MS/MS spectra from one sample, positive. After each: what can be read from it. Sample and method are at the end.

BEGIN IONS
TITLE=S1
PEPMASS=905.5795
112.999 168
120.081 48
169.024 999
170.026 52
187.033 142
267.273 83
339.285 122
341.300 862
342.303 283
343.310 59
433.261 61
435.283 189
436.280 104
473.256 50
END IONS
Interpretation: The ion is C44H91O14P2+. RT = 11.9 min

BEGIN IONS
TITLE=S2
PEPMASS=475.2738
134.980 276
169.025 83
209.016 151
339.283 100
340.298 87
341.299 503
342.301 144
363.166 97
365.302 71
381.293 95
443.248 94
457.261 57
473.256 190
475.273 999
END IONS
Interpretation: Mass differences fit H2O to 457.261, CH4O to 443.248. RT = 12.0 min

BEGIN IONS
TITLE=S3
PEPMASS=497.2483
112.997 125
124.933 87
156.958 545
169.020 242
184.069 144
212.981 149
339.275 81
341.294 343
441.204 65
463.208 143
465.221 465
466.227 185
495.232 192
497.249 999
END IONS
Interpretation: Mass differences fit CH4O to 465.221. RT = 12.1 min

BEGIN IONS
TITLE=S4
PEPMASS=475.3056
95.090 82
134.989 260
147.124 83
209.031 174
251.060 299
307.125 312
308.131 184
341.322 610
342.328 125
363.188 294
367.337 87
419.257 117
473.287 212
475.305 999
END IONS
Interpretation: Small ions: 147.124 C5H15N4O+. RT = 12.5 min

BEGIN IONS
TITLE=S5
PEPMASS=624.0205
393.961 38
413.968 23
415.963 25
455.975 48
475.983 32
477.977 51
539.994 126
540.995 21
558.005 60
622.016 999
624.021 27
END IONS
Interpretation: Likely inorganic or metal-containing ion. Confidence 0.80. RT = 12.9 min

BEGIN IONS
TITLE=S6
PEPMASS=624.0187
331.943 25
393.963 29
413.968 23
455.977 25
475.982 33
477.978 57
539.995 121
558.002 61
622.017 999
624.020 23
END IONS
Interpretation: Likely inorganic or metal-containing ion. Confidence 0.80. RT = 13.0 min

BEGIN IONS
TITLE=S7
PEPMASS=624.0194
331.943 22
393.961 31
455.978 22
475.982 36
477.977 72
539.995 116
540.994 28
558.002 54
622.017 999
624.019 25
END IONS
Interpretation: Likely inorganic or metal-containing ion. Confidence 0.80. RT = 13.0 min

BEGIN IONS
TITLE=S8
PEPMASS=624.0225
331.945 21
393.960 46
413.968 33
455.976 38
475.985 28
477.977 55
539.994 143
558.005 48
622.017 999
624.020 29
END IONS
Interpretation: Likely inorganic or metal-containing ion. This scan alone may not settle the call. Confidence 0.77. RT = 13.0 min

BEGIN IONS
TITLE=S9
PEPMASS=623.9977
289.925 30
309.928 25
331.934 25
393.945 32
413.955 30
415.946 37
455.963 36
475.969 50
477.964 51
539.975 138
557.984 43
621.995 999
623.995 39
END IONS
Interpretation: Likely inorganic or metal-containing ion. Confidence 0.80. RT = 13.7 min

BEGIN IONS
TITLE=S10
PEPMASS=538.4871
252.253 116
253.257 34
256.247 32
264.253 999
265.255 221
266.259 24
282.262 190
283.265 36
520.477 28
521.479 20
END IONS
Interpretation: Ion formula probably C33H64NO4+. Some main peaks are unassigned, so the spectrum may be mixed. RT = 13.7 min

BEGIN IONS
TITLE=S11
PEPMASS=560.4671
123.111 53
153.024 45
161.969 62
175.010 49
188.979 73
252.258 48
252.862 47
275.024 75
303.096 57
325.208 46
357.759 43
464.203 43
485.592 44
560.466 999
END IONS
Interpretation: Ion formula probably C33H63NNaO4+. This ion alone may not settle the call. RT = 13.7 min

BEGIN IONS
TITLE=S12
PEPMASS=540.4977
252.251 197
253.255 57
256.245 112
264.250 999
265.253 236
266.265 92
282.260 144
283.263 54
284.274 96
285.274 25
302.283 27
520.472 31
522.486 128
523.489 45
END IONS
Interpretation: The ion is C33H66NO4+. Some main peaks are unassigned, so the spectrum may be mixed. RT = 13.9 min

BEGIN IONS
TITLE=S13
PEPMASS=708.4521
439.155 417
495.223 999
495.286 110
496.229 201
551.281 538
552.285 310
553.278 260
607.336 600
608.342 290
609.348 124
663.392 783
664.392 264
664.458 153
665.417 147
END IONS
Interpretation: Mass differences fit CO2 to 664.458, C2H7N to 663.392. RT = 14.6 min

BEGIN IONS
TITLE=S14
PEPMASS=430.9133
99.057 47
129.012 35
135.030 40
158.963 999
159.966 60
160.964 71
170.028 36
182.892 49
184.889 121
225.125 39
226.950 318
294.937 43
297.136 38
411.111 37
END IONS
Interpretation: Likely inorganic or metal-containing ion. This scan alone may not settle the call. Confidence 0.77. RT = 16.2 min

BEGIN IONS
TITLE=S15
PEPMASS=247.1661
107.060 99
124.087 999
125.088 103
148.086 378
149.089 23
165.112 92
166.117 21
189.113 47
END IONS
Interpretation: Ion formula probably C12H19N6+. Confidence 0.74. RT = 16.2 min.
Assigned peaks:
107.060 C6H7N2+
124.087 C6H10N3+
148.086 C8H10N3+ (C4H9N3 lost)
165.112 C8H13N4+ (C4H6N2 lost)
189.113 C10H13N4+ (C2H6N2 lost)

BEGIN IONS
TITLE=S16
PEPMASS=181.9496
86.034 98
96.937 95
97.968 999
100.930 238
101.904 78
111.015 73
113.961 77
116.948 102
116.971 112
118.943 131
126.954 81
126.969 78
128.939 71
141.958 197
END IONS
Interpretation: Likely inorganic or metal-containing ion. Confidence 0.80. RT = 16.5 min

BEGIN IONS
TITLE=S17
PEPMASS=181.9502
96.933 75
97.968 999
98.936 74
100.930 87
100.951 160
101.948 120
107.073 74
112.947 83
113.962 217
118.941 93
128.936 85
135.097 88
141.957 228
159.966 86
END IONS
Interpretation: Likely inorganic or metal-containing ion. This scan alone may not settle the call. Confidence 0.78. RT = 16.6 min

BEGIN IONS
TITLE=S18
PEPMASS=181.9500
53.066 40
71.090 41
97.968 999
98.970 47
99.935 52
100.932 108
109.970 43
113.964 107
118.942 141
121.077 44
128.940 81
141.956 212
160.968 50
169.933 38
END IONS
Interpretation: Likely inorganic or metal-containing ion. Confidence 0.80. RT = 16.8 min

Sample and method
Source: Homo sapiens
Instrument: maXis
Study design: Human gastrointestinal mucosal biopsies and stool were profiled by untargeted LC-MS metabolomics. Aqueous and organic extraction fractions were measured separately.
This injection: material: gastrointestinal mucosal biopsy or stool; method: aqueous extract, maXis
Project: Human dataset
Accession: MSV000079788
